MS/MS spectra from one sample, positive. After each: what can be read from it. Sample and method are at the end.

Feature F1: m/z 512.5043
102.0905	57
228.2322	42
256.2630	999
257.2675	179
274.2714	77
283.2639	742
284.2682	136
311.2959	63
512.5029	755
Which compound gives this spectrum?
The ion is C32H66NO3+. This scan alone may not settle the call. Elutes at 9.2 min.

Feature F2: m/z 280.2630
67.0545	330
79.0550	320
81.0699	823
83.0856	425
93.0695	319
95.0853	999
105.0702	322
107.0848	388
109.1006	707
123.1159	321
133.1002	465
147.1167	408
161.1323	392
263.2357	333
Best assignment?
A weak lead: FA 18:2 amide, C18H33NO, [M+H]+. Confidence 0.55. Elutes at 7.6 min.
Peak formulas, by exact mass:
- 67.0545 C5H7+
- 81.0699 C6H9+
- 83.0856 C6H11+
- 93.0695 C7H9+
- 95.0853 C7H11+
- 105.0702 C8H9+
- 107.0848 C8H11+
- 109.1006 C8H13+
- 123.1159 C9H15+
- 133.1002 C10H13+
- 147.1167 C11H15+
- 263.2357 C18H31O+ (loss of NH3)

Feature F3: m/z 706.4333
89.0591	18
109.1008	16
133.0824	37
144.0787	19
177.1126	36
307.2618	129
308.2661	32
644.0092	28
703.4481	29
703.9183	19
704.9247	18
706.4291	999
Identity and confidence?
Fragments with one fitting formula: 109.1008 C8H13+, 89.0591 C4H9O2+. Formula: undetermined. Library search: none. Elutes at 7.6 min.

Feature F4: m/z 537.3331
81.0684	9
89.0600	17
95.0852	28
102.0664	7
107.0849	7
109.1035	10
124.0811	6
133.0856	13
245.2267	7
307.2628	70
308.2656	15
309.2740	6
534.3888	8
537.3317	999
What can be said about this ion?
Fragments with one fitting formula: 133.0856 C6H13O3+, 107.0849 C8H11+, 95.0852 C7H11+. Often a marker: 133.0856 (polyethylene glycol unit); isomers are possible. Formula: undetermined. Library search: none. Elutes at 7.9 min.

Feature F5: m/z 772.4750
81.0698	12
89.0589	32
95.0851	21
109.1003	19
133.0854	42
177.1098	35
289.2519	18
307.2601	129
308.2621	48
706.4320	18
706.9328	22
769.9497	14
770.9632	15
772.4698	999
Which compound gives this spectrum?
Fragments with one fitting formula: 133.0854 C6H13O3+, 109.1003 C8H13+, 95.0851 C7H11+, 89.0589 C4H9O2+, 81.0698 C6H9+. Often a marker: 133.0854 (polyethylene glycol unit), 89.0589 (polyethylene glycol unit); isomers are possible. Formula: undetermined. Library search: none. Elutes at 7.6 min.

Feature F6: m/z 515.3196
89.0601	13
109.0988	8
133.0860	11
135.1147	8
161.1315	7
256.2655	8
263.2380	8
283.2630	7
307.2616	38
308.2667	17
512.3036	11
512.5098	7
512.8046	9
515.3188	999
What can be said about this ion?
Fragments with one fitting formula: 161.1315 C12H17+. Formula: undetermined. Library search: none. Elutes at 7.9 min.

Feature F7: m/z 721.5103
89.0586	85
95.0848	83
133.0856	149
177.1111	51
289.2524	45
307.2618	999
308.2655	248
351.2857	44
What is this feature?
[M+H]+ of C38H72O12; probably CCCCCC=CCC=CCCCCCCCC(=O)OCCOCCOCCOCCOCCOCCOCCOCCOCCOCCO or a near isomer. Confidence 0.72. Elutes at 8.1 min.
Peak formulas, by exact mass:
- 89.0586 C4H9O2+
- 95.0848 C7H11+
- 133.0856 C6H13O3+
- 177.1111 C8H17O4+
- 307.2618 C20H35O2+
Possible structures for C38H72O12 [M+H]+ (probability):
- 72% CCCCCC=CCC=CCCCCCCCC(=O)OCCOCCOCCOCCOCCOCCOCCOCCOCCOCCO
- 28% other

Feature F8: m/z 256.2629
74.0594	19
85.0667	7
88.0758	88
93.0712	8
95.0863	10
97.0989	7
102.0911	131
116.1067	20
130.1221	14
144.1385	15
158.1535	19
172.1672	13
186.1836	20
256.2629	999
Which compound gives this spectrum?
[M+H]+ of C16H33NO; probably Palmitamide, CCCCCCCCCCCCCCCC(N)=O or a near isomer. Likely class: Fatty Acyls. Confidence 0.74. Elutes at 7.9 min.
Peak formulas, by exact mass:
- 74.0594 C3H8NO+
- 88.0758 C4H10NO+
- 102.0911 C5H12NO+
- 116.1067 C6H14NO+
- 130.1221 C7H16NO+
- 144.1385 C8H18NO+
- 158.1535 C9H20NO+ (loss of C7H14)
- 186.1836 C11H24NO+ (loss of C5H10)
- 256.2629 C16H34NO+ precursor
Possible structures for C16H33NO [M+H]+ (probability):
- 74% Palmitamide, CCCCCCCCCCCCCCCC(N)=O
- 26% other

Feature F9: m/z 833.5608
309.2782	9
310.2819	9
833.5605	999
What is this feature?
Tentatively CCCCCCCCC=CCCCCCCCC(=O)OCCOCCOCCOCCOCCOCCOCCOCCOCCOCCOCCOCCO or a related isomer (C42H82O14, [M+Na]+). This ion alone may not settle the call. Confidence 0.57. Elutes at 8.4 min.
Peak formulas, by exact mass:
- 309.2782 C20H37O2+
- 833.5605 C42H82NaO14+ precursor

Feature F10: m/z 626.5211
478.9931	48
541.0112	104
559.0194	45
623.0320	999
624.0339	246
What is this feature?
Best ion formula, uncertain: C33H72NO9+. Some main peaks are unassigned, so the spectrum may be mixed. Elutes at 9.1 min.

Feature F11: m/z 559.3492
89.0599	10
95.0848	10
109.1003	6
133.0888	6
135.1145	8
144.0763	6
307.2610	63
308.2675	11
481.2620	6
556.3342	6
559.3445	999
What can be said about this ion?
Fragments with one fitting formula: 144.0763 C5H10N3O2+, 109.1003 C8H13+, 95.0848 C7H11+, 89.0599 C4H9O2+. Often a marker: 89.0599 (polyethylene glycol unit); isomers are possible. Tentative formulas, best first: C30H47N4O6+, score 0.19. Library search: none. Elutes at 7.9 min.

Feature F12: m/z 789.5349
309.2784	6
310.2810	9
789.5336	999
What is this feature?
The ion is C40H78NaO13+. This ion alone may not settle the call. Elutes at 8.4 min.

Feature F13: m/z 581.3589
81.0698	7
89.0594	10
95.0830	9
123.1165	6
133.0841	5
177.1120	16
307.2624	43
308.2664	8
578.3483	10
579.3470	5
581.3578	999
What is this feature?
Fragments with one fitting formula: 123.1165 C9H15+, 89.0594 C4H9O2+, 81.0698 C6H9+. Often a marker: 89.0594 (polyethylene glycol unit); isomers are possible. Formula: undetermined. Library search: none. Elutes at 7.9 min.

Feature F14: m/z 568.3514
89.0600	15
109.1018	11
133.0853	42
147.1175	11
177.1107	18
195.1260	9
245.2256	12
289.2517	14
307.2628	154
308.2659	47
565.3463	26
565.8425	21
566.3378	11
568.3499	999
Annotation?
Fragments with one fitting formula: 133.0853 C6H13O3+. Often a marker: 133.0853 (polyethylene glycol unit); isomers are possible. Formula: undetermined. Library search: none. Elutes at 6.8 min.

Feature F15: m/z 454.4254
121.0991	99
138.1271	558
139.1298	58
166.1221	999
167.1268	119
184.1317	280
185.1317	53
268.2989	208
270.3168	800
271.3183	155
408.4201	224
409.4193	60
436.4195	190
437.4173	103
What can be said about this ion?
Fragments with one fitting formula: 166.1221 C10H16NO+, 138.1271 C9H16N+. Formula: undetermined. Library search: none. Elutes at 9.2 min.

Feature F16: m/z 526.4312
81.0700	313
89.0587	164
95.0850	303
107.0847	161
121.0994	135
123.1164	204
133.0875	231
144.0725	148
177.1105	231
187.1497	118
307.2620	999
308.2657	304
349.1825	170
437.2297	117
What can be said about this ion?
Fragments with one fitting formula: 123.1164 C9H15+, 107.0847 C8H11+, 95.0850 C7H11+, 81.0700 C6H9+. Formula: undetermined. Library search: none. Elutes at 7.9 min.

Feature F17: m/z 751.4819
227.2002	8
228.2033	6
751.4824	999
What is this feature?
Tentatively CCCCCCCCCCCC(=O)OCCOCCOCCOCCOCCOCCOCCOCCOCCOCCOCCOCCO or a related isomer (C36H72O14, [M+Na]+). Confidence 0.58. Elutes at 7.0 min.
Peak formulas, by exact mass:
- 227.2002 C14H27O2+
- 751.4824 C36H72NaO14+ precursor
Possible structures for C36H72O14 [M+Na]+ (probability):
- 58% CCCCCCCCCCCC(=O)OCCOCCOCCOCCOCCOCCOCCOCCOCCOCCOCCOCCO
- 42% other

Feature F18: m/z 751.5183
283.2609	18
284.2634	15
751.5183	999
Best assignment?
Tentatively CCCCCCCCCCCCOCCOCCOCCOCCOCCOCCOCCOCCOCCOCCOCCOCCOC or a related isomer (C37H76O13, [M+Na]+). Likely class: Organooxygen compounds. This ion alone may not settle the call. Confidence 0.57. Elutes at 7.8 min.
Peak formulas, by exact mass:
- 283.2609 C18H35O2+
- 751.5183 C37H76NaO13+ precursor

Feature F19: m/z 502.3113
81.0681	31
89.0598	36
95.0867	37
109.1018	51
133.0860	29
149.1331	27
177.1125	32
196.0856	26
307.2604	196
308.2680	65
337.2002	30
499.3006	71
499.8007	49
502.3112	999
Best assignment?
Fragments with one fitting formula: 89.0598 C4H9O2+. Often a marker: 89.0598 (polyethylene glycol unit); isomers are possible. Formula: undetermined. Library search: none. Elutes at 6.8 min.

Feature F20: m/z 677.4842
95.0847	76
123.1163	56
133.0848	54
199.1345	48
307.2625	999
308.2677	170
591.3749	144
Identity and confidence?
Fragments with one fitting formula: 123.1163 C9H15+, 95.0847 C7H11+. Formula: undetermined. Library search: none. Elutes at 8.1 min.

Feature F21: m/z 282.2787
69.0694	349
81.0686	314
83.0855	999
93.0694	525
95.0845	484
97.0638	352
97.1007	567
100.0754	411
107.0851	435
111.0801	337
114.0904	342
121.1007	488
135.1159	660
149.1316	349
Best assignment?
A weak lead: FA 18:1 amide, C18H35NO, [M+H]+. Confidence 0.51. Elutes at 8.1 min.
Peak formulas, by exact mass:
- 69.0694 C5H9+
- 81.0686 C6H9+
- 83.0855 C6H11+
- 93.0694 C7H9+
- 95.0845 C7H11+
- 97.0638 C6H9O+
- 97.1007 C7H13+
- 100.0754 C5H10NO+
- 107.0851 C8H11+
- 111.0801 C7H11O+
- 114.0904 C6H12NO+
- 121.1007 C9H13+
- 135.1159 C10H15+
- 149.1316 C11H17+

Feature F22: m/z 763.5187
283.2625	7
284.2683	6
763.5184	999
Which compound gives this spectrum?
[M+Na]+ of C38H76O13; probably CCCCCCCCCCCCCCCC(=O)OCCOCCOCCOCCOCCOCCOCCOCCOCCOCCOCCO or a near isomer. Confidence 0.73. Elutes at 8.3 min.
Peak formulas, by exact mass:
- 283.2625 C18H35O2+
- 763.5184 C38H76NaO13+ precursor
Possible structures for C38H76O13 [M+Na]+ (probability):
- 73% CCCCCCCCCCCCCCCC(=O)OCCOCCOCCOCCOCCOCCOCCOCCOCCOCCOCCO
- 27% other

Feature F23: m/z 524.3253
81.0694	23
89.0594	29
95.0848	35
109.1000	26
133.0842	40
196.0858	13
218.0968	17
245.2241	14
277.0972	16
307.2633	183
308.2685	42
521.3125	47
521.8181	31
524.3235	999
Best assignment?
Fragments with one fitting formula: 95.0848 C7H11+, 89.0594 C4H9O2+, 81.0694 C6H9+. Often a marker: 89.0594 (polyethylene glycol unit); isomers are possible. Formula: undetermined. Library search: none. Elutes at 6.8 min.

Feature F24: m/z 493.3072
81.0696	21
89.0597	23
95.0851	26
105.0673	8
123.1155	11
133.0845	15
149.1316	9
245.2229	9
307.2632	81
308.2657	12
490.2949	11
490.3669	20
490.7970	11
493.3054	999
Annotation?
Best ion formula, uncertain: C30H41N2O4+. This scan alone may not settle the call. Elutes at 8.0 min.

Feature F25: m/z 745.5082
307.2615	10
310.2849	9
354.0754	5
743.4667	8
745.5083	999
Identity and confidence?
Ion C38H74NaO12+, likely [M+Na]+ of C38H74O12; structure open. This ion alone may not settle the call. Confidence 0.77. Elutes at 8.4 min.
Peak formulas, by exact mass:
- 307.2615 C20H35O2+
- 745.5083 C38H74NaO12+ precursor

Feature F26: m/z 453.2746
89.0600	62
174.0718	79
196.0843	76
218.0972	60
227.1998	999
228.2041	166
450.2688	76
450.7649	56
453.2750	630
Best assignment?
Tentatively Repaglinide, CCOc1cc(CC(=O)NC(CC(C)C)c2ccccc2N2CCCCC2)ccc1C(=O)O (C27H36N2O4, [M+H]+). This scan alone may not settle the call. Confidence 0.56. Elutes at 7.0 min.
Peak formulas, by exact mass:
- 227.1998 C14H27O2+
Possible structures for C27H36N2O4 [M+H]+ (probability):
- 56% Repaglinide, CCOc1cc(CC(=O)NC(CC(C)C)c2ccccc2N2CCCCC2)ccc1C(=O)O
- 44% other

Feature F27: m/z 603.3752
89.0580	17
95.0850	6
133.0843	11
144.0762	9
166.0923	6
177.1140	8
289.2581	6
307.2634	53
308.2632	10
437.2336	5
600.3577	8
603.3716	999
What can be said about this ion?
Fragments with one fitting formula: 144.0762 C5H10N3O2+, 95.0850 C7H11+. Formula: undetermined. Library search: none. Elutes at 7.9 min.

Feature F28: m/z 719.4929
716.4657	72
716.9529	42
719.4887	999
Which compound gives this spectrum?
The ion is C36H72NaO12+. This ion alone may not settle the call. Elutes at 8.3 min.

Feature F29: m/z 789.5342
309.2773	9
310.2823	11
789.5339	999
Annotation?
The ion is C40H78NaO13+. This ion alone may not settle the call. Elutes at 8.4 min.

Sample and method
Source given for the study: Marine Sediment
Mass spectrometer: impact
This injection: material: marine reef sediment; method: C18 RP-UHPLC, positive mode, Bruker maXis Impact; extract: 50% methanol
Project: SEED Sediment Samples Dec 2018
